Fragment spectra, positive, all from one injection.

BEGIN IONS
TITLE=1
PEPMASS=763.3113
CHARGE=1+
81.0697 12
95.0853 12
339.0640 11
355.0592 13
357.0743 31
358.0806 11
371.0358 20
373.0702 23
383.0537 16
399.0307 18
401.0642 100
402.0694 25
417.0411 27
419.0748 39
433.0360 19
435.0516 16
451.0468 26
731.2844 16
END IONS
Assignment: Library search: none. No formula scored well. Losses from the precursor: CH4O to 731.2844. Low-mass fragments fit 95.0853 C7H11+, 81.0697 C6H9+. Retention time: 6.5 min.

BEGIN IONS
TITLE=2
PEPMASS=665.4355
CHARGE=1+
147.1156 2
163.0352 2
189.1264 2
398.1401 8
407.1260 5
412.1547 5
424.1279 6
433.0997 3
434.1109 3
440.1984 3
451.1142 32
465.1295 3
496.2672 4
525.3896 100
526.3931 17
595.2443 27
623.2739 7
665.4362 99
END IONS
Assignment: Best ion formula, uncertain: C39H62NaO7+. Another ion of the same compound would help confirm this. Retention time: 8.2 min.
Peak assignments: m/z 525.3896 C32H54NaO4+; m/z 665.4362 precursor

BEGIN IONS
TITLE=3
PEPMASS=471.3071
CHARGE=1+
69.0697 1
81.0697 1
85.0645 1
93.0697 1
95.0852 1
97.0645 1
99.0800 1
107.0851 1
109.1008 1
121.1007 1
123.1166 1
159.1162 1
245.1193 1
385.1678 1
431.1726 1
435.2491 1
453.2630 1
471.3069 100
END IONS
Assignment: Ion C27H44NaO5+, likely [M+Na]+ of C27H44O5; structure open. This scan alone may not settle the call. Retention time: 5.2 min.
Peak assignments: m/z 69.0697 C5H9+; m/z 81.0697 C6H9+; m/z 85.0645 C5H9O+; m/z 93.0697 C7H9+; m/z 95.0852 C7H11+; m/z 97.0645 C6H9O+; m/z 99.0800 C6H11O+; m/z 107.0851 C8H11+; m/z 109.1008 C8H13+; m/z 121.1007 C9H13+; m/z 123.1166 C9H15+; m/z 159.1162 C12H15+; m/z 471.3069 precursor

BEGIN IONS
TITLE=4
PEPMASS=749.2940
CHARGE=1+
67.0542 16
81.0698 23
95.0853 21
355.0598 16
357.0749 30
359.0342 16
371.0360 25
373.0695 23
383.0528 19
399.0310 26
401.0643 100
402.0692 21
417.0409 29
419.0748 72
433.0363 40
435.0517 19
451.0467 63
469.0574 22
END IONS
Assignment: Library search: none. No formula scored well. Low-mass fragments fit 95.0853 C7H11+, 81.0698 C6H9+, 67.0542 C5H7+. Retention time: 6.0 min.

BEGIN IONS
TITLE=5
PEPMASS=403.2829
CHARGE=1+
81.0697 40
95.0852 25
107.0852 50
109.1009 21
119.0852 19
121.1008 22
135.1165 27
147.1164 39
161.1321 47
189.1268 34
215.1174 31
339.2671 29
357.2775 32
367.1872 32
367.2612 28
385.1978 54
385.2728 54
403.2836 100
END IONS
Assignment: The ion is C25H39O4+. Retention time: 5.2 min.
Peak assignments: m/z 81.0697 C6H9+; m/z 95.0852 C7H11+; m/z 107.0852 C8H11+; m/z 109.1009 C8H13+; m/z 119.0852 C9H11+; m/z 121.1008 C9H13+; m/z 135.1165 C10H15+; m/z 147.1164 C11H15+; m/z 161.1321 C12H17+; m/z 189.1268 C13H17O+; m/z 339.2671 C24H35O+; m/z 357.2775 C24H37O2+; m/z 367.2612 C25H35O2+; m/z 385.2728 C25H37O3+; m/z 403.2836 precursor

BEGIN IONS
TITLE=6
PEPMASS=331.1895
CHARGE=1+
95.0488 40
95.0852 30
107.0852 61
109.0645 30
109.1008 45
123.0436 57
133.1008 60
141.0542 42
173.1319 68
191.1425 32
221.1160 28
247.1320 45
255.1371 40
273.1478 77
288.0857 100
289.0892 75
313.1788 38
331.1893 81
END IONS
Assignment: The ion is C20H27O4+. Retention time: 5.0 min.
Peak assignments: m/z 95.0488 C6H7O+; m/z 95.0852 C7H11+; m/z 107.0852 C8H11+; m/z 109.0645 C7H9O+; m/z 109.1008 C8H13+; m/z 123.0436 C7H7O2+; m/z 133.1008 C10H13+; m/z 141.0542 C7H9O3+; m/z 173.1319 C13H17+; m/z 191.1425 C13H19O+; m/z 221.1160 C13H17O3+; m/z 247.1320 C15H19O3+; m/z 255.1371 C17H19O2+; m/z 273.1478 C17H21O3+; m/z 313.1788 C20H25O3+; m/z 331.1893 precursor

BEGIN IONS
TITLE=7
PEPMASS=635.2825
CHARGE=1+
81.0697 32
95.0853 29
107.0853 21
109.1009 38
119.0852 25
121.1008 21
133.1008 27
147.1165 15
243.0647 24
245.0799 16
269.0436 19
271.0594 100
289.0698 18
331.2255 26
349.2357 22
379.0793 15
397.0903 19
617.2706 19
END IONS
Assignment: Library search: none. Candidate ion formulas, none certain: C36H43O10+, score 0.84. The first would be C36H42O10 as [M+H]+. Under C36H43O10+: assigned ions: 397.0903 C21H17O8+, 379.0793 C21H15O7+, 349.2357 C21H33O4+, 331.2255 C21H31O3+, 289.0698 C15H13O6+, 271.0594 C15H11O5+, 269.0436 C15H9O5+, 245.0799 C14H13O4+, 243.0647 C14H11O4+, 147.1165 C11H15+, 133.1008 C10H13+, 121.1008 C9H13+, 119.0852 C9H11+, 109.1009 C8H13+, 107.0853 C8H11+, 95.0853 C7H11+, 81.0697 C6H9+. Losses from the precursor: H2O to 617.2706. Retention time: 6.0 min.

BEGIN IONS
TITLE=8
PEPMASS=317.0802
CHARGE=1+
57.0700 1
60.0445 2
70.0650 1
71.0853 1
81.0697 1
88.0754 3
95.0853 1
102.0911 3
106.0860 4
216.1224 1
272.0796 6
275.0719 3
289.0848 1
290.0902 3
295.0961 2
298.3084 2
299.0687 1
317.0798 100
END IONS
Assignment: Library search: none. No formula scored well. Losses from the precursor: H2O to 299.0687, CO to 289.0848. Low-mass fragments fit 106.0860 C4H12NO2+, 102.0911 C5H12NO+, 95.0853 C7H11+, 88.0754 C4H10NO+, 81.0697 C6H9+, 71.0853 C5H11+, 70.0650 C4H8N+, 60.0445 C2H6NO+, 57.0700 C4H9+. Retention time: 6.4 min.

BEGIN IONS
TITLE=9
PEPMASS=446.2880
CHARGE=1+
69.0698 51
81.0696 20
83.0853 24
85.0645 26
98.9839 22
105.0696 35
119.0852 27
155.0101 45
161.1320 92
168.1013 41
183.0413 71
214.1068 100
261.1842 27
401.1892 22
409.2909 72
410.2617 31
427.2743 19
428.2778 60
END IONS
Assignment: Ion C26H40NO5+, likely [M+H]+ of C26H39NO5; structure open. Retention time: 7.4 min.
Peak assignments: m/z 69.0698 C5H9+; m/z 81.0696 C6H9+; m/z 83.0853 C6H11+; m/z 85.0645 C5H9O+; m/z 105.0696 C8H9+; m/z 119.0852 C9H11+; m/z 161.1320 C12H17+; m/z 168.1013 C9H14NO2+; m/z 214.1068 C10H16NO4+; m/z 261.1842 C17H25O2+; m/z 428.2778 C26H38NO4+

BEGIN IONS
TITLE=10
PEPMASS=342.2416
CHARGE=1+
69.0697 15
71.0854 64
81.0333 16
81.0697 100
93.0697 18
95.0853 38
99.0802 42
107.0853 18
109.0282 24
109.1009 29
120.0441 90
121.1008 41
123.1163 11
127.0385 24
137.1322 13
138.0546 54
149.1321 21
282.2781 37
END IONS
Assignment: Tentatively CC(C)=CCCC(C)=CCCC(C)=CCOC(=O)c1ccccc1N or a related isomer (C22H31NO2, [M+H]+). Class: Prenol lipids. Retention time: 8.3 min.
Ranked candidates for C22H31NO2 [M+H]+: CC(C)=CCCC(C)=CCCC(C)=CCOC(=O)c1ccccc1N, p=0.37; CC(C)=CCCC(C)=CCCC(C)=CCNc1ccccc1C(=O)O, p=0.06; CC(C)=CCCC(C)=CCCC(C)=CCNc1ccc(C(=O)O)cc1, p=0.04; something else, p=0.53
Peak assignments: m/z 69.0697 C5H9+; m/z 71.0854 C5H11+; m/z 81.0333 C5H5O+; m/z 81.0697 C6H9+; m/z 93.0697 C7H9+; m/z 95.0853 C7H11+; m/z 99.0802 C6H11O+; m/z 107.0853 C8H11+; m/z 109.0282 C6H5O2+; m/z 109.1009 C8H13+; m/z 120.0441 C7H6NO+; m/z 121.1008 C9H13+; m/z 123.1163 C9H15+; m/z 137.1322 C10H17+; m/z 138.0546 C7H8NO2+; m/z 149.1321 C11H17+

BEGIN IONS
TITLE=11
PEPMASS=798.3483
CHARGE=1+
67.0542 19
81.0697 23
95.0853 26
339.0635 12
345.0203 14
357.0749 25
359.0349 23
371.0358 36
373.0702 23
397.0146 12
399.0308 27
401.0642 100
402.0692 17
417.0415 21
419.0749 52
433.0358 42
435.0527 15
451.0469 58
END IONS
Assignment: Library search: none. No formula scored well. Low-mass fragments fit 95.0853 C7H11+, 81.0697 C6H9+, 67.0542 C5H7+. Retention time: 6.5 min.

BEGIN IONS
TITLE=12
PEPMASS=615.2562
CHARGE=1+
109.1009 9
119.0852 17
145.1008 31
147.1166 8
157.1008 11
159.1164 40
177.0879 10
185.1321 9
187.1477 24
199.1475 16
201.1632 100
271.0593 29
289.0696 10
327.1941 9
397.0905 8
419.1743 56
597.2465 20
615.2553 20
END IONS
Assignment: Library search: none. Candidate ion formulas, none certain: C35H34F3N4O3+, score 0.46. Losses from the precursor: H2O to 597.2465. Low-mass fragments fit 159.1164 C12H15+, 157.1008 C12H13+, 147.1166 C11H15+, 145.1008 C11H13+, 119.0852 C9H11+, 109.1009 C8H13+. Retention time: 5.9 min.

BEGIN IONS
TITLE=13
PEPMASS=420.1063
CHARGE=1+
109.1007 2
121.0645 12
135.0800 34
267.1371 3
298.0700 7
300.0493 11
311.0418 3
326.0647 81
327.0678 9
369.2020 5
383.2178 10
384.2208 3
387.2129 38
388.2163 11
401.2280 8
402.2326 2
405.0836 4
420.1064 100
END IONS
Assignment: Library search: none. No formula scored well. Low-mass fragments fit 135.0800 C9H11O+, 121.0645 C8H9O+. Retention time: 6.1 min.

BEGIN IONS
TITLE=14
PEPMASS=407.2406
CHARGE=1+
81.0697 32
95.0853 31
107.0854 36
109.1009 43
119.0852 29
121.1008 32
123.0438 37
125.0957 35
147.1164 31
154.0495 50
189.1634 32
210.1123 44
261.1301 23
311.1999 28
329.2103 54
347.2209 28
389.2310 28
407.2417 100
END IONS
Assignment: Ion C23H35O6+, likely [M+H]+ of C23H34O6; structure open. Retention time: 6.2 min.
Peak assignments: m/z 81.0697 C6H9+; m/z 95.0853 C7H11+; m/z 107.0854 C8H11+; m/z 109.1009 C8H13+; m/z 119.0852 C9H11+; m/z 121.1008 C9H13+; m/z 123.0438 C7H7O2+; m/z 125.0957 C8H13O+; m/z 147.1164 C11H15+; m/z 189.1634 C14H21+; m/z 311.1999 C21H27O2+; m/z 329.2103 C21H29O3+; m/z 347.2209 C21H31O4+; m/z 389.2310 C23H33O5+; m/z 407.2417 precursor

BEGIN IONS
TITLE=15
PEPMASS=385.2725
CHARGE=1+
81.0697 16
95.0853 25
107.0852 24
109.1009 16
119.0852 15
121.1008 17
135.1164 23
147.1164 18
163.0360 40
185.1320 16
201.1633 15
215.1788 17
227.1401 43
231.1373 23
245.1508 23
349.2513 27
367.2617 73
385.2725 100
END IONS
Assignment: [M+H-H2O]+ of C25H38O4; best candidate, uncertain: terpestacin, CC1=CCC2(C)C(=O)C(O)=C(C(C)CO)C2CC=C(C)C(O)CCC(C)=CCC1. Retention time: 4.9 min.
Ranked candidates: terpestacin, CC1=CCC2(C)C(=O)C(O)=C(C(C)CO)C2CC=C(C)C(O)CCC(C)=CCC1 as [M+H-H2O]+, p=0.58; C=C(C)C1CCC2(C)CCC3(C)CC4C(C(=O)C(O)C4C)C(C=O)=CCC3C12 as [M+H]+, p=0.03; something else, p=0.39
Peak assignments: m/z 81.0697 C6H9+; m/z 95.0853 C7H11+; m/z 107.0852 C8H11+; m/z 109.1009 C8H13+; m/z 119.0852 C9H11+; m/z 121.1008 C9H13+; m/z 135.1164 C10H15+; m/z 147.1164 C11H15+; m/z 185.1320 C14H17+; m/z 201.1633 C15H21+; m/z 215.1788 C16H23+; m/z 231.1373 C15H19O2+; m/z 349.2513 C25H33O+; m/z 367.2617 C25H35O2+; m/z 385.2725 precursor

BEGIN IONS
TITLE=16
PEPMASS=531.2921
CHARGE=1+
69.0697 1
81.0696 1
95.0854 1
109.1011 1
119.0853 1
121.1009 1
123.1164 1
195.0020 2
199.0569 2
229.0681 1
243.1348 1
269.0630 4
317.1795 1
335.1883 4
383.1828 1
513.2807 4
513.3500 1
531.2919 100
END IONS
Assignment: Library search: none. No formula scored well. Losses from the precursor: H2O to 513.2807. Low-mass fragments fit 123.1164 C9H15+, 121.1009 C9H13+, 119.0853 C9H11+, 109.1011 C8H13+, 95.0854 C7H11+, 81.0696 C6H9+, 69.0697 C5H9+. Retention time: 6.5 min.

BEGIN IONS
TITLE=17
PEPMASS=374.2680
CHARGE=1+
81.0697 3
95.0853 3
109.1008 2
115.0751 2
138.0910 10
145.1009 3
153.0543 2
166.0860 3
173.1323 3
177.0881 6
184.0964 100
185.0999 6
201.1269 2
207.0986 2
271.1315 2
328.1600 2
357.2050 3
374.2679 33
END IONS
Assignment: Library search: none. Candidate ion formulas, none certain: C23H36NO3+, score 0.59. The first would be C23H35NO3 as [M+H]+. Under C23H36NO3+: fragment formulas: 184.0964 C9H14NO3+, 138.0910 C8H12NO+. Retention time: 4.8 min.

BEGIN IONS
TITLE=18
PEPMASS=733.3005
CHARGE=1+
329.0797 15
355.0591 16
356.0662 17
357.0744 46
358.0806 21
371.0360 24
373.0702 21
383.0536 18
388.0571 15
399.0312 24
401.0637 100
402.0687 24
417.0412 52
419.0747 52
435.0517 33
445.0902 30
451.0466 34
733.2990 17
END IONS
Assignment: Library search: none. No formula scored well. Retention time: 6.8 min.

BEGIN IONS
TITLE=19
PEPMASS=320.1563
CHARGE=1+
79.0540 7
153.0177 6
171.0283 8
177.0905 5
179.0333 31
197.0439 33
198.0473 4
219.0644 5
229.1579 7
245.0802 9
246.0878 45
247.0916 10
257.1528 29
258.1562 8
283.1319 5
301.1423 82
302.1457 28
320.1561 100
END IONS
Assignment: Reads as calcium adduct ion (CaC13H30NO3S+). Retention time: 5.7 min.

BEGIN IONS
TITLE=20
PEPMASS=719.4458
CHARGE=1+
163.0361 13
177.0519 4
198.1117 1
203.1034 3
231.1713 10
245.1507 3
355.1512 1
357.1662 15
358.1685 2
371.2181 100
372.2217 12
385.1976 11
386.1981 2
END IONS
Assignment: Best ion formula, uncertain: C42H64NaO8+. Retention time: 4.9 min.
Peak assignments: m/z 163.0361 C7H8NaO3+; m/z 231.1713 C14H24NaO+; m/z 357.1662 C19H26NaO5+; m/z 371.2181 C21H32NaO4+; m/z 385.1976 C21H30NaO5+

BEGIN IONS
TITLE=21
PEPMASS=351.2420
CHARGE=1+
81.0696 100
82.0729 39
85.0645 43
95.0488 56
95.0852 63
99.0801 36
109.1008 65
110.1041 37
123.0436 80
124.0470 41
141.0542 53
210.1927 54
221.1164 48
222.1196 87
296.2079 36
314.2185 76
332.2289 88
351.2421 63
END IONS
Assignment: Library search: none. No formula scored well. Low-mass fragments fit 141.0542 C7H9O3+, 123.0436 C7H7O2+, 109.1008 C8H13+, 99.0801 C6H11O+, 95.0852 C7H11+, 95.0488 C6H7O+, 85.0645 C5H9O+, 81.0696 C6H9+. Retention time: 5.6 min.

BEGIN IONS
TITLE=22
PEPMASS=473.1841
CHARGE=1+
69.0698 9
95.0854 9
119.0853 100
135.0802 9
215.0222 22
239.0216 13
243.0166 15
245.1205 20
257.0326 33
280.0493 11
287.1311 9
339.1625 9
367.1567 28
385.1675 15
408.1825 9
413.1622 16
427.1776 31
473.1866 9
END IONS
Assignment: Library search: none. No formula scored well. Losses from the precursor: C2H4O2 to 413.1622. Low-mass fragments fit 135.0802 C9H11O+, 119.0853 C9H11+, 95.0854 C7H11+, 69.0698 C5H9+. Retention time: 6.4 min.

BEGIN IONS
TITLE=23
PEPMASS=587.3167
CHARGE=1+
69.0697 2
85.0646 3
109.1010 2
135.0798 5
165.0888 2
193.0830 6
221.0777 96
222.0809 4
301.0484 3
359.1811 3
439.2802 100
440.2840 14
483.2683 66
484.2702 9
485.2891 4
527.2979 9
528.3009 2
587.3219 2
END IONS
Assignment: Best ion formula, uncertain: C31H48NaO9+. Retention time: 6.8 min.
Peak assignments: m/z 135.0798 C9H11O+; m/z 193.0830 C9H14NaO3+; m/z 221.0777 C10H14NaO4+; m/z 439.2802 C26H40NaO4+; m/z 485.2891 C29H41O6+; m/z 587.3219 precursor

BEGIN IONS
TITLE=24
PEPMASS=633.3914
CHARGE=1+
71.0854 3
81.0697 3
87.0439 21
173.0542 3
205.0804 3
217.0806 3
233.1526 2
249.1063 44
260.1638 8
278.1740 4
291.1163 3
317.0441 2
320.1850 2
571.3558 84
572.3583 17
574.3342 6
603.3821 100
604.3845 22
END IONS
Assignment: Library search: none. No formula scored well. Losses from the precursor: CH2O to 603.3821. Low-mass fragments fit 87.0439 C4H7O2+. Retention time: 7.6 min.

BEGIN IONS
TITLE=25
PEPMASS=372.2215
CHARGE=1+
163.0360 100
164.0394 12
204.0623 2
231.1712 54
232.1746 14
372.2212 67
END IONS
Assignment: Ion C21H32NaO4+, likely [M+Na]+ of C21H32O4; structure open. What was isolated is the M+1 isotope of that ion. Retention time: 5.5 min.

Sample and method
Organism: Alternaria
MS platform: Q Exactive
Study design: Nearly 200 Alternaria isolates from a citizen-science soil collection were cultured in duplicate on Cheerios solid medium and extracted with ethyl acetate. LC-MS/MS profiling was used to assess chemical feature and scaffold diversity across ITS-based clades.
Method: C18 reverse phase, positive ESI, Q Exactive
Time: 3 weeks
Extract: ethyl acetate
Material: fungal culture extract
Title: Chemical and Genetic Fungal Diversity
Repository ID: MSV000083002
